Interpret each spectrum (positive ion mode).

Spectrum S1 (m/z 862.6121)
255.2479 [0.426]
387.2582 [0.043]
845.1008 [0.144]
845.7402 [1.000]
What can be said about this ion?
Ion formula probably C42H88NO16+. A better scan would help confirm this. Much of the strong signal is not assigned to this ion. Retention 18.6 min.

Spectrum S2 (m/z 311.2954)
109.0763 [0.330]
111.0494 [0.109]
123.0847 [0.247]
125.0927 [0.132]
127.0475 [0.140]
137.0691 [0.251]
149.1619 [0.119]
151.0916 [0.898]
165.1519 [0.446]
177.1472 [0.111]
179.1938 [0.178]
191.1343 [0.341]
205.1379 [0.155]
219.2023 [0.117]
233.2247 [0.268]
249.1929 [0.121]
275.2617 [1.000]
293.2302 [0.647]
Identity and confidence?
Ion formula probably C20H39O2+. Much of the strong signal is not assigned to this ion. Retention 18.7 min.

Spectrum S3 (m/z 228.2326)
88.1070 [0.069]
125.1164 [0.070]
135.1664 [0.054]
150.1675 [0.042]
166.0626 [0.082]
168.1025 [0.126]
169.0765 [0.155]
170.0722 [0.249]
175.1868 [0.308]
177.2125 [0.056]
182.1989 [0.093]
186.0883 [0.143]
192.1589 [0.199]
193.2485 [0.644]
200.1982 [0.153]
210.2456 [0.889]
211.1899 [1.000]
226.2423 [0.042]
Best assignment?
Ion formula probably C14H30NO+. Much of the strong signal is not assigned to this ion. Retention 18.7 min.

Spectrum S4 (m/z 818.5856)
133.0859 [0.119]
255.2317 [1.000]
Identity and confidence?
Peaks explained: 255.2317 C16H31O2+, 133.0859 C6H13O3+. [M+NH4]+ of C40H80O15; a weak lead is CCCCCCCCCCCCCC(=O)OCCOCCOCCOCCOCCOCCOCCOCCOCCOCCOCCOCCOCCO or something close to it. Class: Fatty Acyls. Confidence 0.52. Retention 18.7 min.
Candidates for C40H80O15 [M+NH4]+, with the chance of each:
CCCCCCCCCCCCCC(=O)OCCOCCOCCOCCOCCOCCOCCOCCOCCOCCOCCOCCOCCO 0.48
not listed 0.52

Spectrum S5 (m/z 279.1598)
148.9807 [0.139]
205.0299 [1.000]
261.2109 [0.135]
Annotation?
The ion is C16H23O4+. A better scan would help confirm this. Much of the strong signal is not assigned to this ion. Retention 18.8 min.

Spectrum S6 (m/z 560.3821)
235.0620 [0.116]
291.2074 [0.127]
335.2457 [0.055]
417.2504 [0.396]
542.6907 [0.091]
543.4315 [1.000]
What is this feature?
Ion formula probably C29H54NO9+. A better scan would help confirm this. Much of the strong signal is not assigned to this ion. Retention 18.8 min.

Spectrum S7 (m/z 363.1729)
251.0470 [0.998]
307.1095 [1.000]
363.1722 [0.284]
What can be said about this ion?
Precursor loses C4H8 to 307.1095. Main product ions: 307.1095 C16H20O4P+, 251.0470 C12H12O4P+. Ion C20H28O4P+, likely [M+H]+ of C20H27O4P; structure open. Confidence 0.72. Retention 18.8 min.
Candidates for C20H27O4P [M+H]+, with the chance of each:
bis(4-tert-butylphenyl) hydrogen phosphate, CC(C)(C)c1ccc(OP(=O)(O)Oc2ccc(C(C)(C)C)cc2)cc1 0.28
bis(2-tert-butylphenyl) hydrogen phosphate, CC(C)(C)c1ccccc1OP(=O)(O)Oc1ccccc1C(C)(C)C 0.08
not listed 0.64

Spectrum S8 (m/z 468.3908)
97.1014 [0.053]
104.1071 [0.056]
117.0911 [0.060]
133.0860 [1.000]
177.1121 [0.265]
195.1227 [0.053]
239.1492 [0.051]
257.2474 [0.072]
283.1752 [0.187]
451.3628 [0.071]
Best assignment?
[M+NH4]+ of C24H50O7; a weak lead is Hexaethylene glycol monododecyl ether, CCCCCCCCCCCCOCCOCCOCCOCCOCCOCCO or something close to it. Confidence 0.52. Retention 18.9 min.
Candidates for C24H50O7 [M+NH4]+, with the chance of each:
Hexaethylene glycol monododecyl ether, CCCCCCCCCCCCOCCOCCOCCOCCOCCOCCO 0.43
not listed 0.57

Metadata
Sample origin: Homo sapiens
Acquired on: LTQ Orbitrap Velos
Method: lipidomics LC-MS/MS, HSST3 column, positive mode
Material: primary lung fibroblasts
Time: 0 h
Treatment: icMERS-CoV infection
Title: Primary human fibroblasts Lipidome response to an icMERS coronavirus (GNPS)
